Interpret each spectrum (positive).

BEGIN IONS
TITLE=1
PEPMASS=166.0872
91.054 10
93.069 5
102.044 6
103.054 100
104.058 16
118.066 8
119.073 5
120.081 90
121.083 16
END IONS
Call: [M+H]+ of C9H11NO2; best candidate, uncertain: Phenylalanine, NC(Cc1ccccc1)C(=O)O. Retention time: 420 s.
Annotated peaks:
- m/z 91.054 C7H7+ (loss of C2H5NO2)
- m/z 93.069 C7H9+ (loss of C2H3NO2)
- m/z 103.054 C8H7+ (loss of CH5NO2)
- m/z 118.066 C8H8N+ (loss of CH4O2)
- m/z 120.081 C8H10N+ (loss of CH2O2)
Candidates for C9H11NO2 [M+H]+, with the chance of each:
- Phenylalanine, NC(Cc1ccccc1)C(=O)O, p=0.51
- not listed, p=0.49

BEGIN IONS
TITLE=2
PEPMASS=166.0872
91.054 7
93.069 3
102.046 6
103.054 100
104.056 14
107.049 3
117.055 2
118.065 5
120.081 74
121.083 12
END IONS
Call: [M+H]+ of C9H11NO2; best candidate, uncertain: Phenylalanine, NC(Cc1ccccc1)C(=O)O. Retention time: 505 s.
Annotated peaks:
- m/z 91.054 C7H7+ (loss of C2H5NO2)
- m/z 103.054 C8H7+ (loss of CH5NO2)
- m/z 118.065 C8H8N+ (loss of CH4O2)
- m/z 120.081 C8H10N+ (loss of CH2O2)
Candidates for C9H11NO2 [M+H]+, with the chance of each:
- Phenylalanine, NC(Cc1ccccc1)C(=O)O, p=0.51
- not listed, p=0.49

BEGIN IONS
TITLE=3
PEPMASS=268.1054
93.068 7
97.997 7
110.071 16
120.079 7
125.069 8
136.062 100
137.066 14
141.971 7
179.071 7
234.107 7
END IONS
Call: Tentatively Adenosine, Nc1ncnc2c1ncn2C1OC(CO)C(O)C1O or a related isomer (C10H13N5O4, [M+H]+). Retention time: 622 s.
Annotated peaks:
- m/z 93.068 C7H9+
- m/z 110.071 C5H8N3+
- m/z 136.062 C5H6N5+
Candidates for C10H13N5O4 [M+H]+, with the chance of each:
- Adenosine, Nc1ncnc2c1ncn2C1OC(CO)C(O)C1O, p=0.36
- not listed, p=0.64

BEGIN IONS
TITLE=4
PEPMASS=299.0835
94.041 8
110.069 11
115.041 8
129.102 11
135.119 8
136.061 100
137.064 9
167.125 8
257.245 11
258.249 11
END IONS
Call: Not annotated. Retention time: 845 s.

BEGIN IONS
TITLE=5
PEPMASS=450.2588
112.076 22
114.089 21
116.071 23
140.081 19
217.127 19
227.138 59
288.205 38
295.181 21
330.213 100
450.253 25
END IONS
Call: Losses from the precursor: C6H10O5 to 288.205. Retention time: 874 s.

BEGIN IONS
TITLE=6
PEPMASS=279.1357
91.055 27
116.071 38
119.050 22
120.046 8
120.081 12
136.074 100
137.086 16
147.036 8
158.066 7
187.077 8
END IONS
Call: Ion C14H19N2O4+, likely [M+H]+ of C14H18N2O4; structure open. Likely class: Carboxylic acids and derivatives. Retention time: 876 s.
Annotated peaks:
- m/z 91.055 C7H7+
- m/z 116.071 C5H10NO2+
- m/z 119.050 C8H7O+
- m/z 120.046 C7H6NO+
- m/z 120.081 C8H10N+
- m/z 136.074 C8H10NO+
- m/z 187.077 C12H11O2+ (loss of C2H8N2O2)

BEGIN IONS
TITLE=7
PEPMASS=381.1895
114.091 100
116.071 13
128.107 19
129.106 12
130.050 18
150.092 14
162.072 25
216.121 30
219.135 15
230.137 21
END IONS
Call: Losses from the precursor: C6H10O5 to 219.135. Retention time: 879 s.

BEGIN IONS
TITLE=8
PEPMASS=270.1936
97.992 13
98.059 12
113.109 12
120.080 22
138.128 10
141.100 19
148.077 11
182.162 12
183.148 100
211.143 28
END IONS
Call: Not annotated. Retention time: 882 s.

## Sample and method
Species: Pseudomonas aeruginosa
MS platform: maXis
Preparation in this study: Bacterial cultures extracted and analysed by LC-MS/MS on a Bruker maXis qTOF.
Genotype: phzF2 transposon insertion mutant
Strain: PAO1 phzF2 transposon mutant
Title: Paeruginosa PAO1 - PhzF2 metabolomics
